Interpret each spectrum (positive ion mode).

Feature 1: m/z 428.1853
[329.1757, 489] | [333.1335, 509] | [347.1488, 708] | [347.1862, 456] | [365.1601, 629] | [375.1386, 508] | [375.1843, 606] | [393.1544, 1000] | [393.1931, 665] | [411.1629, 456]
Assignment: Reads as metal adduct ion. (p = 0.55). RT = 239 s

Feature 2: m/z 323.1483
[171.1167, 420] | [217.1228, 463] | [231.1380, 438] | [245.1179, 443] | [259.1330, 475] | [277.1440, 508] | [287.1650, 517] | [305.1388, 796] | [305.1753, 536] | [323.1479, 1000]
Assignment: C17H23O6+; most likely C17H22O6 as [M+H]+. No structure assigned. (p = 0.84). RT = 243 s.
Peak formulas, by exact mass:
  171.1167 = C13H15+
  217.1228 = C14H17O2+
  231.1380 = C15H19O2+
  245.1179 = C15H17O3+
  259.1330 = C16H19O3+
  277.1440 = C16H21O4+
  305.1388 = C17H21O5+
  323.1479 = precursor
Structure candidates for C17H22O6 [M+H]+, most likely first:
  CC1CCC23C4C(=O)OC2(OC2OC(=O)C4C2(C)C3(C)C)C1O: 7%
  Cochliospicin A, CCC1(C)C(=O)C2=C(C(=O)C13CC(O)C(=O)O3)C(C)C(C)OC2: 3%
  none of these: 90%

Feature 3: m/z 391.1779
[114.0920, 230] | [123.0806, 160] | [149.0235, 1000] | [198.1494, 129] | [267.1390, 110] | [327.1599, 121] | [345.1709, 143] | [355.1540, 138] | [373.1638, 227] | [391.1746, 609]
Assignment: Best ion formula, uncertain: C21H27O7+. (p = 0.77). RT = 243 s.
Peak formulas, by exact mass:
  123.0806 = C8H11O+
  149.0235 = C8H5O3+
  267.1390 = C18H19O2+
  327.1599 = C20H23O4+
  345.1709 = C20H25O5+
  355.1540 = C21H23O5+
  373.1638 = C21H25O6+
  391.1746 = precursor

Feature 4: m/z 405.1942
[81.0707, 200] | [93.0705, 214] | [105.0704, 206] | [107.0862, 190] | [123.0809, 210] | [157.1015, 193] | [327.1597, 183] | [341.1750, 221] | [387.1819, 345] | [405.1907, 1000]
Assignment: C22H29O7+; most likely C22H28O7 as [M+H]+. No structure assigned. A better scan would help confirm this. (p = 0.73). RT = 249 s.
Peak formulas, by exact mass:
  81.0707 = C6H9+
  93.0705 = C7H9+
  105.0704 = C8H9+
  107.0862 = C8H11+
  123.0809 = C8H11O+
  157.1015 = C12H13+
  327.1597 = C20H23O4+
  341.1750 = C21H25O4+
  387.1819 = C22H27O6+
  405.1907 = precursor

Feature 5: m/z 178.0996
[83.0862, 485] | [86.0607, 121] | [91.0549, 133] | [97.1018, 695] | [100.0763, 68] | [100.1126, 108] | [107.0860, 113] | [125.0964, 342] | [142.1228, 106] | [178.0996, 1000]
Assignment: [M+H]+ of C8H16ClNO; best candidate, uncertain: 8-chlorooctanamide, NC(=O)CCCCCCCCl. Likely class: Fatty Acyls. (p = 0.64). RT = 250 s.
Peak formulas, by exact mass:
  83.0862 = C6H11+
  86.0607 = C4H8NO+
  97.1018 = C7H13+
  100.0763 = C5H10NO+
  100.1126 = C6H14N+
  142.1228 = C8H16NO+
  178.0996 = precursor
Structure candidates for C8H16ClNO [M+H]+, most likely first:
  8-chlorooctanamide, NC(=O)CCCCCCCCl: 64%
  none of these: 36%

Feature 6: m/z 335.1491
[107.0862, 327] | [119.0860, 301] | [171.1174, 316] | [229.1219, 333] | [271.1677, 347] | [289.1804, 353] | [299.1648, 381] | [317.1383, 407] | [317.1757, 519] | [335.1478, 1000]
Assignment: The ion is C18H23O6+. (p = 0.99). RT = 255 s.
Peak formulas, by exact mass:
  107.0862 = C8H11+
  119.0860 = C9H11+
  171.1174 = C13H15+
  229.1219 = C15H17O2+
  317.1383 = C18H21O5+
  335.1478 = precursor

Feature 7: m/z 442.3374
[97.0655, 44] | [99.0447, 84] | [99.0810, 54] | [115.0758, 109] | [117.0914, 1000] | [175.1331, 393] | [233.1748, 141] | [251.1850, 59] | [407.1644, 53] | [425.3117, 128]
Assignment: [M+NH4]+ of C21H44O8; best candidate, uncertain: PPG (7), CC(O)COC(C)COC(C)COC(C)COC(C)COC(C)COC(C)CO. Likely class: Organooxygen compounds. (p = 0.65). RT = 255 s.
Peak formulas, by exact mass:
  97.0655 = C6H9O+
  99.0447 = C5H7O2+
  99.0810 = C6H11O+
  115.0758 = C6H11O2+
  117.0914 = C6H13O2+
  175.1331 = C9H19O3+
  233.1748 = C12H25O4+
  251.1850 = C12H27O5+
  425.3117 = C21H45O8+
Structure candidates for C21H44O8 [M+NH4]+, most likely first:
  PPG (7), CC(O)COC(C)COC(C)COC(C)COC(C)COC(C)COC(C)CO: 65%
  CC(O)COCC(C)OCC(C)OCC(C)OCC(C)OCC(C)OCC(C)O: 4%
  none of these: 31%

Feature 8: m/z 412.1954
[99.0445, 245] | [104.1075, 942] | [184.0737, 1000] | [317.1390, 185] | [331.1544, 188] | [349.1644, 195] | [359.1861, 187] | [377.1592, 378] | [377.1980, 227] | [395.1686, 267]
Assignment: Neutral losses: NH3 to 395.1686, H2O + NH3 to 377.1592. Small ions: 104.1075 C5H14NO+. No formula scored well. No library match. RT = 256 s

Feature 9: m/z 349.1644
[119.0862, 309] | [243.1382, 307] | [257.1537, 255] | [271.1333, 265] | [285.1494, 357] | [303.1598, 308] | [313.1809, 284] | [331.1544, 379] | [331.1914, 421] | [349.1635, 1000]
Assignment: The ion is C19H25O6+. (p = 1.00). RT = 258 s.
Peak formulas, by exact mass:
  119.0862 = C9H11+
  243.1382 = C16H19O2+
  257.1537 = C17H21O2+
  271.1333 = C17H19O3+
  285.1494 = C18H21O3+
  303.1598 = C18H23O4+
  331.1544 = C19H23O5+
  349.1635 = precursor

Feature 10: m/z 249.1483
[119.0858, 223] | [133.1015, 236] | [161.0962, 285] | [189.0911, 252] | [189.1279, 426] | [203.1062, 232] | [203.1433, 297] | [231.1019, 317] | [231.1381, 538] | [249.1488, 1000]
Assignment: C15H21O3+; most likely C15H20O3 as [M+H]+. No structure assigned. Likely class: Prenol lipids. (p = 0.80). RT = 258 s.
Peak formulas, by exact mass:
  119.0858 = C9H11+
  133.1015 = C10H13+
  161.0962 = C11H13O+
  189.0911 = C12H13O2+
  189.1279 = C13H17O+
  203.1062 = C13H15O2+
  203.1433 = C14H19O+
  231.1381 = C15H19O2+
  249.1488 = precursor

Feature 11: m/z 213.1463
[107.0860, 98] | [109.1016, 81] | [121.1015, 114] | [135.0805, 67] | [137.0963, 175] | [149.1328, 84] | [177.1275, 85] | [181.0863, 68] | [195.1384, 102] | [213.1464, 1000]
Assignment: No formula scored well. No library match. RT = 259 s

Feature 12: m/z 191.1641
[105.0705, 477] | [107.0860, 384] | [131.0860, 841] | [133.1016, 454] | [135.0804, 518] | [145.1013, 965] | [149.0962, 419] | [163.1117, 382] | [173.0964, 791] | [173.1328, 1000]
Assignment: C10H23O3+; most likely C10H22O3 as [M+H]+. No structure assigned. Some main peaks are unassigned, so the spectrum may be mixed. RT = 260 s

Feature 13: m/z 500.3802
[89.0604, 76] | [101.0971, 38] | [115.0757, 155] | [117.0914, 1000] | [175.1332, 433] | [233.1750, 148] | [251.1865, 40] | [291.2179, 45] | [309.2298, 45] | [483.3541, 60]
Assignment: [M+NH4]+ of C24H50O9; best candidate, uncertain: PPG (8), CC(O)COC(C)COC(C)COC(C)COC(C)COC(C)COC(C)COC(C)CO. Likely class: Organooxygen compounds. (p = 0.63). RT = 268 s.
Peak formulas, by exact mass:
  89.0604 = C4H9O2+
  115.0757 = C6H11O2+
  117.0914 = C6H13O2+
  175.1332 = C9H19O3+
  233.1750 = C12H25O4+
  309.2298 = C15H33O6+
  483.3541 = C24H51O9+
Structure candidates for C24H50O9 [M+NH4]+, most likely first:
  PPG (8), CC(O)COC(C)COC(C)COC(C)COC(C)COC(C)COC(C)COC(C)CO: 63%
  OCCCOCCCOCCCOCCCOCCCOCCCOCCCOCCCO: 5%
  CC(O)COC(C)COC(C)COC(C)COCC(C)OCC(C)OCC(C)OCC(C)O: 4%
  none of these: 28%

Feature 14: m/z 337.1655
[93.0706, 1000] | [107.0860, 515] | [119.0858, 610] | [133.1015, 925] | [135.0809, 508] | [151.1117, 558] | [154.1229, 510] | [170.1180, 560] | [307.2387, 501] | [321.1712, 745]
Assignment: Best ion formula, uncertain: C18H25O6+. (p = 0.59). RT = 270 s.
Peak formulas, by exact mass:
  93.0706 = C7H9+
  107.0860 = C8H11+
  119.0858 = C9H11+
  133.1015 = C10H13+
  135.0809 = C9H11O+
  151.1117 = C10H15O+

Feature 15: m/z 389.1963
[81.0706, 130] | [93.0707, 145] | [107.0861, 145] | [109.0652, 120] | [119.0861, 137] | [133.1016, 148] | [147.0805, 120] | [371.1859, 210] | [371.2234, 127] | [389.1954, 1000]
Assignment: C22H29O6+; most likely C22H28O6 as [M+H]+. No structure assigned. (p = 0.85). RT = 272 s.
Peak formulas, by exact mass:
  81.0706 = C6H9+
  93.0707 = C7H9+
  107.0861 = C8H11+
  109.0652 = C7H9O+
  119.0861 = C9H11+
  133.1016 = C10H13+
  147.0805 = C10H11O+
  371.1859 = C22H27O5+
  389.1954 = precursor
Structure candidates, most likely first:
  Quassin, COC1=CC(C)C2CC3OC(=O)CC4C(C)=C(OC)C(=O)C(C2(C)C1=O)C34C as [M+H]+: 17%
  COC1=CC(C)C2CC3OC(=O)C=C4C(C)C5OCOC5C(C43C)C2(C)C1=O as [M+H]+: 11%
  COC1=CC(C)C2CC3OC(=O)CC4C(C)(O)C5OCOC5C(C2(C)C1=O)C34C as [M+H-H2O]+: 4%
  none of these: 68%

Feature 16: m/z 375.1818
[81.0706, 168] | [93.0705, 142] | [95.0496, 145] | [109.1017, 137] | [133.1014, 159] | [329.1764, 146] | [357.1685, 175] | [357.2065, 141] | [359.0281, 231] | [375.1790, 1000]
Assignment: Best ion formula, uncertain: C21H27O6+. (p = 0.61). RT = 273 s.
Peak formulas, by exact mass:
  81.0706 = C6H9+
  93.0705 = C7H9+
  95.0496 = C6H7O+
  109.1017 = C8H13+
  133.1014 = C10H13+
  329.1764 = C20H25O4+
  375.1790 = precursor

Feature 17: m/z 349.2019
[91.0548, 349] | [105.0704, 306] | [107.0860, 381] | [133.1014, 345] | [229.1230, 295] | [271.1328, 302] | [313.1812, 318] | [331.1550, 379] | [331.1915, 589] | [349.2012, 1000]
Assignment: C20H29O5+; most likely C20H28O5 as [M+H]+. No structure assigned. (p = 0.84). RT = 274 s.
Peak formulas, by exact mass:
  91.0548 = C7H7+
  105.0704 = C8H9+
  107.0860 = C8H11+
  133.1014 = C10H13+
  229.1230 = C15H17O2+
  271.1328 = C17H19O3+
  313.1812 = C20H25O3+
  331.1915 = C20H27O4+
  349.2012 = precursor

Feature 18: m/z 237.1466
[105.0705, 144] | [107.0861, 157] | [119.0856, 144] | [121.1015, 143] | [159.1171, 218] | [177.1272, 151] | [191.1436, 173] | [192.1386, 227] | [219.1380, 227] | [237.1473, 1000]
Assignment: C12H22NaO3+; most likely C12H22O3 as [M+Na]+. No structure assigned. Another ion of the same compound would help confirm this. (p = 0.82). RT = 283 s.
Peak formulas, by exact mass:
  105.0705 = C8H9+
  107.0861 = C8H11+
  119.0856 = C9H11+
  121.1015 = C9H13+
  159.1171 = C12H15+
  177.1272 = C12H17O+
  237.1473 = precursor

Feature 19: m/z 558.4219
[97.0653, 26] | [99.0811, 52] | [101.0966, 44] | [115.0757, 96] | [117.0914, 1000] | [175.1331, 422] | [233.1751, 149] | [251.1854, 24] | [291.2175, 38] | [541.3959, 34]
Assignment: [M+NH4]+ of C27H56O10; best candidate, uncertain: PPG (9), CC(O)COC(C)COC(C)COC(C)COC(C)COC(C)COC(C)COC(C)COC(C)CO. Likely class: Organooxygen compounds. (p = 0.56). RT = 284 s.
Peak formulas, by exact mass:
  99.0811 = C6H11O+
  101.0966 = C6H13O+
  115.0757 = C6H11O2+
  117.0914 = C6H13O2+
  175.1331 = C9H19O3+
  233.1751 = C12H25O4+
Structure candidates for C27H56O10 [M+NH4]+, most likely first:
  PPG (9), CC(O)COC(C)COC(C)COC(C)COC(C)COC(C)COC(C)COC(C)COC(C)CO: 56%
  none of these: 44%

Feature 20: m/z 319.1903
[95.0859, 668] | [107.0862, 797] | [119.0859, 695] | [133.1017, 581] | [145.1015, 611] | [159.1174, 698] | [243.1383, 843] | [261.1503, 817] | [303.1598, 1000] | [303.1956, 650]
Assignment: C19H27O4+; most likely C19H26O4 as [M+H]+. No structure assigned. (p = 0.79). RT = 284 s.
Peak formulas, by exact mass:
  95.0859 = C7H11+
  107.0862 = C8H11+
  119.0859 = C9H11+
  133.1017 = C10H13+
  145.1015 = C11H13+
  159.1174 = C12H15+
  243.1383 = C16H19O2+
  261.1503 = C16H21O3+
  303.1598 = C18H23O4+

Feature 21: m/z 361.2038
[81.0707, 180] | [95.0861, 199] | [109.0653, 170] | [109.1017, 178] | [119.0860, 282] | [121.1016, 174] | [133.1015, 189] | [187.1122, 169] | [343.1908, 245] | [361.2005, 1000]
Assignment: The ion is C21H29O5+. A better scan would help confirm this. (p = 0.91). RT = 289 s.
Peak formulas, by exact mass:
  81.0707 = C6H9+
  95.0861 = C7H11+
  109.0653 = C7H9O+
  109.1017 = C8H13+
  119.0860 = C9H11+
  121.1016 = C9H13+
  133.1015 = C10H13+
  187.1122 = C13H15O+
  343.1908 = C21H27O4+
  361.2005 = precursor

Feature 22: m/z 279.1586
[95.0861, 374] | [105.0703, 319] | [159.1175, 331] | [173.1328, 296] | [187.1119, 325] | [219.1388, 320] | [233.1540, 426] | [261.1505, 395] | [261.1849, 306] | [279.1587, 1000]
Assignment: Best ion formula, uncertain: C14H24NaO4+. (p = 0.74). RT = 296 s.
Peak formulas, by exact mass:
  95.0861 = C7H11+
  105.0703 = C8H9+
  159.1175 = C12H15+
  173.1328 = C13H17+
  187.1119 = C13H15O+
  219.1388 = C14H19O2+
  279.1587 = precursor

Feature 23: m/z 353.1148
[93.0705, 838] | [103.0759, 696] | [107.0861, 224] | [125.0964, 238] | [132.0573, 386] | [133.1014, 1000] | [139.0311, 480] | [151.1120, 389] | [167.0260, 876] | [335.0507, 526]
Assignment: Best ion formula, uncertain: C17H22O6P+. Likely class: Organic phosphoric acids and derivatives. A better scan would help confirm this. (p = 0.72). RT = 303 s.
Peak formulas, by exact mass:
  93.0705 = C7H9+
  103.0759 = C5H11O2+
  107.0861 = C8H11+
  125.0964 = C8H13O+
  132.0573 = C9H8O+•
  133.1014 = C10H13+
  151.1120 = C10H15O+
Structure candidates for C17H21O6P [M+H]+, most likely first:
  COCCOCCOP(=O)(Oc1ccccc1)Oc1ccccc1 (in silico): 12%
  none of these: 88%

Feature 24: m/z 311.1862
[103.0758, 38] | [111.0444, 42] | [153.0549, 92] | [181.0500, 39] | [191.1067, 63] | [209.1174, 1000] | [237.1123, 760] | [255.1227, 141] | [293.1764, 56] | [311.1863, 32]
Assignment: C17H27O5+; most likely C17H26O5 as [M+H]+. No structure assigned. (p = 0.82). RT = 304 s.
Peak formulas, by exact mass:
  111.0444 = C6H7O2+
  153.0549 = C8H9O3+
  191.1067 = C12H15O2+
  209.1174 = C12H17O3+
  237.1123 = C13H17O4+
  255.1227 = C13H19O5+
  293.1764 = C17H25O4+
  311.1863 = precursor

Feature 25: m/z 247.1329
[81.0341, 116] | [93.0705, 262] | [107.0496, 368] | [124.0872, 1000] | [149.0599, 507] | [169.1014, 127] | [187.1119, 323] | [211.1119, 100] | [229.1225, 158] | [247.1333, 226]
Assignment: The ion is C15H19O3+. (p = 1.00). RT = 308 s.
Peak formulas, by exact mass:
  81.0341 = C5H5O+
  93.0705 = C7H9+
  107.0496 = C7H7O+
  149.0599 = C9H9O2+
  169.1014 = C13H13+
  187.1119 = C13H15O+
  211.1119 = C15H15O+
  229.1225 = C15H17O2+
  247.1333 = precursor

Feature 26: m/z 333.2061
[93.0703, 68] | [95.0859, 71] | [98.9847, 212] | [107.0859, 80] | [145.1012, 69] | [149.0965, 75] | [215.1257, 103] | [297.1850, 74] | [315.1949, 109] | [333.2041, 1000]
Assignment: Neutral losses: H2O to 315.1949, 2 H2O to 297.1850. Small ions: 145.1012 C11H13+, 107.0859 C8H11+, 95.0859 C7H11+, 93.0703 C7H9+. No formula scored well. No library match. RT = 310 s

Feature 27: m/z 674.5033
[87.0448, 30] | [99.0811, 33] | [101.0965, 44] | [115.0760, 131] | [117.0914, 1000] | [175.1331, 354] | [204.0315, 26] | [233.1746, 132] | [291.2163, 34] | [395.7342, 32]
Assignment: Likely PPG (11), CC(O)COC(C)COC(C)COC(C)COC(C)COC(C)COC(C)COC(C)COC(C)COC(C)COC(C)CO (C33H68O12, [M+NH4]+). Likely class: Organooxygen compounds. (p = 0.71). RT = 313 s.
Peak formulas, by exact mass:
  101.0965 = C6H13O+
  115.0760 = C6H11O2+
  117.0914 = C6H13O2+
  175.1331 = C9H19O3+
  233.1746 = C12H25O4+
Structure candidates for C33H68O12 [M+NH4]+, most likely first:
  PPG (11), CC(O)COC(C)COC(C)COC(C)COC(C)COC(C)COC(C)COC(C)COC(C)COC(C)COC(C)CO: 71%
  none of these: 29%

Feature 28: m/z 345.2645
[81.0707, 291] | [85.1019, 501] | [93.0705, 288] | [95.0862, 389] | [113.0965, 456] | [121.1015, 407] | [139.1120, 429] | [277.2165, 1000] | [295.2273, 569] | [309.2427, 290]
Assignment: A weak lead: FA 18:1;O3 methyl ester, C19H36O5, [M+H]+. (p = 0.54). RT = 318 s.
Peak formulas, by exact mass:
  81.0707 = C6H9+
  85.1019 = C6H13+
  93.0705 = C7H9+
  95.0862 = C7H11+
  113.0965 = C7H13O+
  121.1015 = C9H13+
  139.1120 = C9H15O+
  277.2165 = C18H29O2+
  295.2273 = C18H31O3+
  309.2427 = C19H33O3+

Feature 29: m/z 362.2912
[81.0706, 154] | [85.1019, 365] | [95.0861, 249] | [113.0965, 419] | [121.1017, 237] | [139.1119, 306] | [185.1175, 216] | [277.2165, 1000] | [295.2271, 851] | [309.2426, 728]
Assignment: A weak lead: FA 18:1;O3 methyl ester, C19H36O5, [M+NH4]+. (p = 0.56). RT = 318 s.
Peak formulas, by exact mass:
  81.0706 = C6H9+
  85.1019 = C6H13+
  95.0861 = C7H11+
  113.0965 = C7H13O+
  121.1017 = C9H13+
  139.1119 = C9H15O+
  185.1175 = C10H17O3+
  277.2165 = C18H29O2+
  295.2271 = C18H31O3+
  309.2426 = C19H33O3+

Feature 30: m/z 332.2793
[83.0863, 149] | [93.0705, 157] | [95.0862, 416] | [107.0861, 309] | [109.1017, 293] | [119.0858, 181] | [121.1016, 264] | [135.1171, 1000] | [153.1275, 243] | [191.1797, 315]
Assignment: C18H38NO4+; most likely C18H34O4 as [M+NH4]+. No structure assigned. (p = 0.89). RT = 319 s.
Peak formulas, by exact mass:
  83.0863 = C6H11+
  93.0705 = C7H9+
  95.0862 = C7H11+
  107.0861 = C8H11+
  109.1017 = C8H13+
  119.0858 = C9H11+
  121.1016 = C9H13+
  135.1171 = C10H15+
  153.1275 = C10H17O+
Structure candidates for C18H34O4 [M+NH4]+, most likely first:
  CC(C)CC(C)(C#CC(C)(CC(C)C)OCCO)OCCO: 29%
  none of these: 71%

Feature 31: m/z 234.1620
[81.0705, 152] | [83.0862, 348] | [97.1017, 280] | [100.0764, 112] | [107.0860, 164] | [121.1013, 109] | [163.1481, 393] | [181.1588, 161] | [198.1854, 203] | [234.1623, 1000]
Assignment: Best ion formula, uncertain: C12H25ClNO+. A better scan would help confirm this. (p = 0.77). RT = 326 s.
Peak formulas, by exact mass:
  81.0705 = C6H9+
  83.0862 = C6H11+
  97.1017 = C7H13+
  100.0764 = C5H10NO+
  107.0860 = C8H11+
  121.1013 = C9H13+
  198.1854 = C12H24NO+
  234.1623 = precursor

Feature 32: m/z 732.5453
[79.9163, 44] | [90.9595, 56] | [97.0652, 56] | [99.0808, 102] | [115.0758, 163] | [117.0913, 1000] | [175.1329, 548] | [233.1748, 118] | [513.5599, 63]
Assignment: Likely PPG (12), CC(O)COC(C)COC(C)COC(C)COC(C)COC(C)COC(C)COC(C)COC(C)COC(C)COC(C)COC(C)CO (C36H74O13, [M+NH4]+). Likely class: Organooxygen compounds. (p = 0.78). RT = 327 s.
Peak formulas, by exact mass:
  97.0652 = C6H9O+
  99.0808 = C6H11O+
  115.0758 = C6H11O2+
  117.0913 = C6H13O2+
  175.1329 = C9H19O3+
  233.1748 = C12H25O4+
Structure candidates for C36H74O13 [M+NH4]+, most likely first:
  PPG (12), CC(O)COC(C)COC(C)COC(C)COC(C)COC(C)COC(C)COC(C)COC(C)COC(C)COC(C)COC(C)CO: 78%
  none of these: 22%

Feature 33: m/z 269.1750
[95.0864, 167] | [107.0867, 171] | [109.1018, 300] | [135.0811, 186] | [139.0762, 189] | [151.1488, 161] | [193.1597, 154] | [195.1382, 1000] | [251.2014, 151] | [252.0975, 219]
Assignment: C15H25O4+; most likely C15H24O4 as [M+H]+. No structure assigned. (p = 0.88). RT = 333 s.
Peak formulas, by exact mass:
  95.0864 = C7H11+
  107.0867 = C8H11+
  109.1018 = C8H13+
  135.0811 = C9H11O+
  139.0762 = C8H11O2+
  151.1488 = C11H19+
  193.1597 = C13H21O+
  195.1382 = C12H19O2+

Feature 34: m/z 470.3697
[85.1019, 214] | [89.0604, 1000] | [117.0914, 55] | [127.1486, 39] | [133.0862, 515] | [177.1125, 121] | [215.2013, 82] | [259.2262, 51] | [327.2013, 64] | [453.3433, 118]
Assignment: [M+NH4]+ of C23H48O8; best candidate, uncertain: CCCCCCCCCOCCOCCOCCOCCOCCOCCOCCO. Likely class: Organooxygen compounds. (p = 0.51). RT = 337 s.
Peak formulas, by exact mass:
  85.1019 = C6H13+
  89.0604 = C4H9O2+
  117.0914 = C6H13O2+
  133.0862 = C6H13O3+
  177.1125 = C8H17O4+
  215.2013 = C13H27O2+
  327.2013 = C14H31O8+
  453.3433 = C23H49O8+
Structure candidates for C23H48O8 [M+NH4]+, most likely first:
  CCCCCCCCCOCCOCCOCCOCCOCCOCCOCCO: 51%
  none of these: 49%

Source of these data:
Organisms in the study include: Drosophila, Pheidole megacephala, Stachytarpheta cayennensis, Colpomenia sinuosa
Mass spectrometer: Q Exactive
Extract: methanol (100%)
Method: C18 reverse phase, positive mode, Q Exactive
Latitude and longitude as deposited: 21.64 N, 158.07 W
Material: seawater dissolved organic matter
Study: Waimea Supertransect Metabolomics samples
